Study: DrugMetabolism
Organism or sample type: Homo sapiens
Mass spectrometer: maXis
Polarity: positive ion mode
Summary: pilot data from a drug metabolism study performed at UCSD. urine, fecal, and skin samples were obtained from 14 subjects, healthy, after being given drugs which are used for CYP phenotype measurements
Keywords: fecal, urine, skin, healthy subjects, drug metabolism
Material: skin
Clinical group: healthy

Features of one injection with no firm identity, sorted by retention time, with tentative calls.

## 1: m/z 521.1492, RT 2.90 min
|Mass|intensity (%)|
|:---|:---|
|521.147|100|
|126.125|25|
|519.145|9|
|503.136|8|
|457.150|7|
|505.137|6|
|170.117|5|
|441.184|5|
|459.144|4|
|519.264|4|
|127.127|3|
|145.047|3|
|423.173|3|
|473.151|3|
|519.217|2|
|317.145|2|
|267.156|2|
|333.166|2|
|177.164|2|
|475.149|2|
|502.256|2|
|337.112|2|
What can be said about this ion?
Losses from the precursor: H2O to 503.136, H3PO4 to 423.173. No formula scored well. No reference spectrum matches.

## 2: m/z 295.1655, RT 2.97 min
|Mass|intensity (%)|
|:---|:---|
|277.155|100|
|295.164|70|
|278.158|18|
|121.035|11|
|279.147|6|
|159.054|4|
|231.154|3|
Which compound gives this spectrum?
Losses from the precursor: H2O to 277.155. Ranked ion formulas (unconfirmed): C15H23N2O4+, score 0.91. If right, neutral C15H22N2O4, [M+H]+. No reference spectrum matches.

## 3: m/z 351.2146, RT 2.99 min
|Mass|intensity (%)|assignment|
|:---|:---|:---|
|351.215|100|precursor|
|235.094|26|C13H15O4+|
|349.164|12||
|349.200|10||
|333.206|6|C20H29O4+|
|293.140|5|C16H21O5+|
|125.092|4||
|156.081|3||
|236.097|2||
|189.165|2||
|249.114|2||
|295.137|2||
|333.245|2||
|237.112|2|C13H17O4+|
|229.087|2||
|251.132|2||
|274.048|2||
|189.095|2||
|123.036|2||
|163.160|2||
|327.116|2||
|223.154|2|C10H23O5+|
Annotation?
Ion formula probably C20H31O5+. A better scan would help confirm this.

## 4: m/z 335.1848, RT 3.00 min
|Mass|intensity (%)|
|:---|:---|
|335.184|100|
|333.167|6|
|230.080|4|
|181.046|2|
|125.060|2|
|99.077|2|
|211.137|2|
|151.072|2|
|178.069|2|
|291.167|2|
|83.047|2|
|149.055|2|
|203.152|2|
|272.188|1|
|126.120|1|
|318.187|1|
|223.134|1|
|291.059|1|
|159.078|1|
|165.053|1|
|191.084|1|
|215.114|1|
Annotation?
Ion formula probably C17H28NaO5+. This ion alone may not settle the call.

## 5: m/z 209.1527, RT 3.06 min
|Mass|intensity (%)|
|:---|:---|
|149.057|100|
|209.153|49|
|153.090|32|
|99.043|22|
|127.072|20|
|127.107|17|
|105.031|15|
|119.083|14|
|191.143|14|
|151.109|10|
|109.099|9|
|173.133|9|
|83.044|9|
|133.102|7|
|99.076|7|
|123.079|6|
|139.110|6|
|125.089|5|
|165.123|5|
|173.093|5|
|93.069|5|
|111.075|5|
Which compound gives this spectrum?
Ion formula probably C13H21O2+. Much of the strong signal is not assigned to this ion.

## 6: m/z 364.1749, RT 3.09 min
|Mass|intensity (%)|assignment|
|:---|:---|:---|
|332.149|100|C18H22NO5+|
|230.079|18|C13H12NO3+|
|286.143|18|C17H20NO3+|
|333.157|15||
|218.078|9||
|203.062|8||
|196.135|8||
|133.097|7||
|217.074|7||
|206.091|6||
|215.056|6|C9H11O6+|
|243.096|6||
|249.146|6|C15H21O3+|
|304.153|6|C17H22NO4+|
|347.216|5||
|250.120|5|C17H16NO+|
|177.091|5|C11H13O2+|
|158.067|5||
|335.173|5||
|321.114|4||
|153.059|4||
|113.099|4||
Best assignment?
Ion formula probably C19H26NO6+.

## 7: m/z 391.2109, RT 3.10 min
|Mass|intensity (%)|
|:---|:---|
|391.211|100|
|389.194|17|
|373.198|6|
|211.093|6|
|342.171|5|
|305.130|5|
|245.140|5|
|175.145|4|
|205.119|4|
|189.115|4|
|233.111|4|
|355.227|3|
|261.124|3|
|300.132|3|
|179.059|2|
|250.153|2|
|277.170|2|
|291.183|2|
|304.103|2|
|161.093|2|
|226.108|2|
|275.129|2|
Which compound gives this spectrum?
Ion formula probably C20H32NaO6+. A better scan would help confirm this.

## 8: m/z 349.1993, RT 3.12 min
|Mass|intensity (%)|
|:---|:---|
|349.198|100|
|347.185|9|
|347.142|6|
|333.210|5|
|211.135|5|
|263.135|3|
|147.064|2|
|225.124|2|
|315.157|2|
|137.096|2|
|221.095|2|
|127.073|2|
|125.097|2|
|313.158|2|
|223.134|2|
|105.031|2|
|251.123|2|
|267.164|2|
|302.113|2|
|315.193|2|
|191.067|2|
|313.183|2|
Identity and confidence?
Ion formula C20H29O5+; adduct and structure open. A better scan would help confirm this.
